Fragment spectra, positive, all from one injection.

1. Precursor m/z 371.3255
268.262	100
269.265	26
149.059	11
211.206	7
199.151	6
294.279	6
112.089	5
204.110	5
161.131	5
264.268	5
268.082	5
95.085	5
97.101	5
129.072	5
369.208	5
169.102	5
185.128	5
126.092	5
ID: Ion formula C21H43N2O3+; adduct and structure open. A better scan would help confirm this. Confidence 0.95. Elutes at 6.1 min.
Annotated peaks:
- m/z 294.279 C19H36NO+ (loss of C2H7NO2)
- m/z 268.262 C17H34NO+
- m/z 264.268 C18H34N+
- m/z 211.206 C14H27O+
- m/z 185.128 C9H17N2O2+
- m/z 161.131 C12H17+
- m/z 149.059 C9H9O2+
- m/z 126.092 C7H12NO+
- m/z 97.101 C7H13+
- m/z 95.085 C7H11+

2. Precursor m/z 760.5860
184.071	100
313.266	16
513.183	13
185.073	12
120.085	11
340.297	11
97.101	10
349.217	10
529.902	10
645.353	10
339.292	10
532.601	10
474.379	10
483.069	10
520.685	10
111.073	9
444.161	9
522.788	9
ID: Tentatively the lipid PC 34:1 (C42H82NO8P, [M+H]+). A better scan would help confirm this. Confidence 0.60. Elutes at 5.5 min.
Annotated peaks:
- m/z 349.217 C24H29O2+
- m/z 340.297 C24H38N+
- m/z 339.292 C24H37N+•
- m/z 97.101 C7H13+

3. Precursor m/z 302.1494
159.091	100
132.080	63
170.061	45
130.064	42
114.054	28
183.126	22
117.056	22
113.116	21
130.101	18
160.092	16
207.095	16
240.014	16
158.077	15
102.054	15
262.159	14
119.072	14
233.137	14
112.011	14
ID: Low-mass fragments fit 159.091 C10H11N2+, 132.080 C9H10N+, 130.064 C9H8N+, 114.054 C5H8NO2+, 102.054 C4H8NO2+. Commonly read as 159.091 (tryptophan immonium), 130.064 (indole methylene), though other structures fit. Elutes at 3.6 min.

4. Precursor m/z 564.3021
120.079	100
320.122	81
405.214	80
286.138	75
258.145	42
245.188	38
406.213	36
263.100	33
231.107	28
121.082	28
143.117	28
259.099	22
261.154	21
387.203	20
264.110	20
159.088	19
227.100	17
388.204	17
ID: Tentative composition C27H42N5O8+. A better scan would help confirm this. Confidence 0.71. Elutes at 4.3 min.
Annotated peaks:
- m/z 406.213 C24H28N3O3+
- m/z 388.204 C17H30N3O7+
- m/z 320.122 C15H18N3O5+
- m/z 286.138 C12H20N3O5+
- m/z 261.154 C10H21N4O4+
- m/z 245.188 C17H25O+
- m/z 231.107 C8H15N4O4+
- m/z 143.117 C7H15N2O+
- m/z 120.079 C8H10N+

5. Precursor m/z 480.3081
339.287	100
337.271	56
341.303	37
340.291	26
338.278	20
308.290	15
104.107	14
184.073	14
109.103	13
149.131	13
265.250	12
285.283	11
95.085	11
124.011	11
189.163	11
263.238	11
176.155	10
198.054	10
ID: Ion formula C23H47NO7P+; adduct and structure open. Class: Glycerophospholipids. A better scan would help confirm this. Confidence 0.92. Elutes at 6.4 min.
Annotated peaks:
- m/z 341.303 C21H41O3+
- m/z 339.287 C21H39O3+
- m/z 338.278 C17H41NO3P+
- m/z 337.271 C21H37O3+
- m/z 265.250 C18H33O+
- m/z 263.238 C18H31O+
- m/z 189.163 C14H21+
- m/z 104.107 C5H14NO+
- m/z 95.085 C7H11+

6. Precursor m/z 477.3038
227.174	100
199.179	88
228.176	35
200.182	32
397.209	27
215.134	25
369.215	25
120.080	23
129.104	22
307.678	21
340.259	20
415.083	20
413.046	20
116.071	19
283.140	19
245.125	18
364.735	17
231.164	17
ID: Tentative composition C25H41N4O5+. Elutes at 4.2 min.

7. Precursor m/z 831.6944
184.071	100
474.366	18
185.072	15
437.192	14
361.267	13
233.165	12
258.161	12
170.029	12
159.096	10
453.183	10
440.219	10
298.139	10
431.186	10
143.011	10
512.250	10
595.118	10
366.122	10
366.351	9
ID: Tentative composition C47H96N2O7P+. A better scan would help confirm this. Elutes at 5.7 min.

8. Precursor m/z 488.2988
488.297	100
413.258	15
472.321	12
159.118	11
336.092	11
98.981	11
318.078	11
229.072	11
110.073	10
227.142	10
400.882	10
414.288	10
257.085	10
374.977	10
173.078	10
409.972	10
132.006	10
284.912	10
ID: Tentative composition C26H43NNaO6+. A better scan would help confirm this. Elutes at 5.2 min.

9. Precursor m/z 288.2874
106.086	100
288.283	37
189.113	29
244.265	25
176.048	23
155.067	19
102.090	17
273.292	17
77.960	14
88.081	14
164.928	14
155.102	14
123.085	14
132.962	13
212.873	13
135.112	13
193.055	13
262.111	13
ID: Ion formula C17H38NO2+; adduct and structure open. Some main peaks are unassigned, so the spectrum may be mixed. Elutes at 5.4 min.

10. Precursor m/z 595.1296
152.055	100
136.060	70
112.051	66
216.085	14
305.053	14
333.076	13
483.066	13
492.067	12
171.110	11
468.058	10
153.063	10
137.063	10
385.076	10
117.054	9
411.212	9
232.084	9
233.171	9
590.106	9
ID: Tentative composition C20H25N10O8P2+. Confidence 0.60. Elutes at 2.7 min.
Annotated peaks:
- m/z 492.067 C16H16N9O6P2+
- m/z 468.058 C15H16N7O7P2+
- m/z 117.054 C5H9O3+

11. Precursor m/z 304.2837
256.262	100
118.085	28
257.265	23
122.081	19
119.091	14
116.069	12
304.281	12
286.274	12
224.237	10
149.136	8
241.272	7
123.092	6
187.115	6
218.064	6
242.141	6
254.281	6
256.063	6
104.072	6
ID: Tentative composition C17H38NO3+. Confidence 0.84. Elutes at 5.9 min.
Annotated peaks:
- m/z 304.281 C17H38NO3+ precursor
- m/z 286.274 C17H36NO2+ (loss of H2O)
- m/z 256.262 C16H34NO+ (loss of CH4O2)
- m/z 224.237 C15H30N+ (loss of C2H8O3)
- m/z 122.081 C4H12NO3+
- m/z 118.085 C5H12NO2+
- m/z 116.069 C5H10NO2+

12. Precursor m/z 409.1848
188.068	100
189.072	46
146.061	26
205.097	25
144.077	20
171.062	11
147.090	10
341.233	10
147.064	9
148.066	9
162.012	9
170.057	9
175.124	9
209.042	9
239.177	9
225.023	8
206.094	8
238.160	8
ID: Ion C22H25N4O4+, likely [M+H]+ of C22H24N4O4; structure open. Confidence 0.77. Elutes at 1.6 min.
Annotated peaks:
- m/z 206.094 C15H12N+
- m/z 205.097 C11H13N2O2+
- m/z 188.068 C9H8N4O+•
- m/z 171.062 C6H9N3O3+•
- m/z 147.090 C9H11N2+
- m/z 144.077 C5H10N3O2+

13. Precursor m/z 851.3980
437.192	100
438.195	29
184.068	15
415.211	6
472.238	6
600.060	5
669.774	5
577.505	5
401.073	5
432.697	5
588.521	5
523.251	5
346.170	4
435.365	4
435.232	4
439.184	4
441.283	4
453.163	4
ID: Tentative composition C48H60NaO12+. A better scan would help confirm this. Confidence 0.66. Elutes at 6.0 min.
Annotated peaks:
- m/z 439.184 C27H28NaO4+
- m/z 415.211 C24H31O6+
- m/z 401.073 C16H17O12+

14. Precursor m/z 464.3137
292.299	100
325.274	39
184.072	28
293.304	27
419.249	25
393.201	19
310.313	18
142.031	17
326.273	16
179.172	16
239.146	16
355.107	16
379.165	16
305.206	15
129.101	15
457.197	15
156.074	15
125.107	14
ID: Low-mass fragments fit 125.107 C7H13N2+. Elutes at 6.4 min.

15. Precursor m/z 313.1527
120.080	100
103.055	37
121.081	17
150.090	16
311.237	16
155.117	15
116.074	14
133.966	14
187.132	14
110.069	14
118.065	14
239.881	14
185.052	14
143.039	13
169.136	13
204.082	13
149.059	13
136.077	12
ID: Ion C18H21N2O3+, likely [M+H]+ of C18H20N2O3; structure open. Elutes at 3.8 min.

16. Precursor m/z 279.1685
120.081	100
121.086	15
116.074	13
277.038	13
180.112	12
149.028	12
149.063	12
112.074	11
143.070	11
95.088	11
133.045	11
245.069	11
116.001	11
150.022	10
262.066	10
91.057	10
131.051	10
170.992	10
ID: Ion C15H23N2O3+, likely [M+H]+ of C15H22N2O3; structure open. Elutes at 3.6 min.

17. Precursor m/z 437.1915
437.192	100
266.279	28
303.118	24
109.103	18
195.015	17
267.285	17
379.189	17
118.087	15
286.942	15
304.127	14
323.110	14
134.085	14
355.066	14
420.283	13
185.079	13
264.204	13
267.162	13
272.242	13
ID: Ion formula C24H30NaO6+; adduct and structure open. Another ion of the same compound would help confirm this. Some main peaks are unassigned, so the spectrum may be mixed. Elutes at 5.9 min.

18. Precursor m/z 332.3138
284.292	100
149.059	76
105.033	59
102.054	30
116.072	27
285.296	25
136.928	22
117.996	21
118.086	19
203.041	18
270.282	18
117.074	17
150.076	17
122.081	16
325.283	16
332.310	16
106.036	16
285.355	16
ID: Tentative composition C19H42NO3+. Some main peaks are unassigned, so the spectrum may be mixed. Elutes at 6.3 min.

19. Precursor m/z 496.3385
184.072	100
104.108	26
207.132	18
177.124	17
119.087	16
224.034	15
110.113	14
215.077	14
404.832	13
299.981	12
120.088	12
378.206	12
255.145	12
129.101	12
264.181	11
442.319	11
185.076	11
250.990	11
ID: Tentative composition C24H51NO7P+. Elutes at 5.7 min.

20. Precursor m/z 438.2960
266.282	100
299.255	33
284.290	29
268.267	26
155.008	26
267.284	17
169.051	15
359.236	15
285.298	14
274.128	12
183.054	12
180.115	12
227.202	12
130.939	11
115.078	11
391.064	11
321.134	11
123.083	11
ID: Tentative composition C21H45NO6P+. Elutes at 6.3 min.

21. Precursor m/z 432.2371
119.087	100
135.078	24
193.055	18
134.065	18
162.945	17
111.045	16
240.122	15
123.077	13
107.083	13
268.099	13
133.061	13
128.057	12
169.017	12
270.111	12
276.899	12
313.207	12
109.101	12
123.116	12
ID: Ion formula C24H34NO6+; adduct and structure open. A better scan would help confirm this. Elutes at 5.4 min.

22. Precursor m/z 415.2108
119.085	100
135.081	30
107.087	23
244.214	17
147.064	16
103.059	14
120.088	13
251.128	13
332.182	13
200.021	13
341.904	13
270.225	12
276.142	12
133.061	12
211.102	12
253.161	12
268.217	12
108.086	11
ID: Tentative composition C24H31O6+. Some main peaks are unassigned, so the spectrum may be mixed. Elutes at 5.4 min.

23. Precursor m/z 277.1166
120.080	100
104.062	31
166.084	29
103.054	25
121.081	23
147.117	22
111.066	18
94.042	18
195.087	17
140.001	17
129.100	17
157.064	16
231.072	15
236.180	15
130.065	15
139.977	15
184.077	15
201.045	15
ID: Ion C14H17N2O4+, likely [M+H]+ of C14H16N2O4; structure open. Elutes at 3.6 min.

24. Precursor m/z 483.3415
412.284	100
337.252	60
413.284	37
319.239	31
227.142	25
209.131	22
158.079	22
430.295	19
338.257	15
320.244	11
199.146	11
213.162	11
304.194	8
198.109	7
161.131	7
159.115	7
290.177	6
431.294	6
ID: [M+NH4]+ of C26H43NO6; best candidate, uncertain: glycocholic acid, CC(CCC(=O)NCC(=O)O)C1CCC2C3C(O)CC4CC(O)CCC4(C)C3CC(O)C12C. Class: Steroids and steroid derivatives. Confidence 0.66. Elutes at 5.2 min.
Annotated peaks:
- m/z 430.295 C26H40NO4+ (loss of 2 H2O + NH3)
- m/z 412.284 C26H38NO3+ (loss of H9NO3)
- m/z 337.252 C24H33O+
- m/z 227.142 C16H19O+
- m/z 213.162 C16H21+
- m/z 209.131 C16H17+
- m/z 199.146 C15H19+
- m/z 159.115 C12H15+
Ranked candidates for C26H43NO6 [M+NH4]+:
- glycocholic acid, CC(CCC(=O)NCC(=O)O)C1CCC2C3C(O)CC4CC(O)CCC4(C)C3CC(O)C12C (66%)
- CC(CCC(=O)NCC(=O)O)C1CCC2C3(O)CCC4CC(O)CCC4(C)C3CC(O)C12C (4%)
- glycohyocholic acid, CC(CCC(=O)NCC(=O)O)C1CCC2C3C(O)C(O)C4CC(O)CCC4(C)C3CCC12C (3%)
- other (27%)

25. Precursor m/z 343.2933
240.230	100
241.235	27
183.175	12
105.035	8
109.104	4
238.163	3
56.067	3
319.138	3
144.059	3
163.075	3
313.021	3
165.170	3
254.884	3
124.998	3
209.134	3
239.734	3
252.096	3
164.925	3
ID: Ion formula C19H39N2O3+; adduct and structure open. A better scan would help confirm this. Confidence 0.96. Elutes at 5.6 min.
Annotated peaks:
- m/z 240.230 C15H30NO+
- m/z 183.175 C12H23O+

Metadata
Source: Homo sapiens
Acquired on: maXis
Study design: Sputum from cystic fibrosis patients was cultured at different pH values (5 to 8.5) to see how pH changes the sputum metabolome. Each patient sample is compared across the pH series, with uncultured sputum and a control series (Con) also included.
Dose: pH 8
Material: cystic fibrosis sputum
Treatment: culture in medium at set pH
Clinical group: cystic fibrosis
Project: WinCF pH Experiment Dec 2015
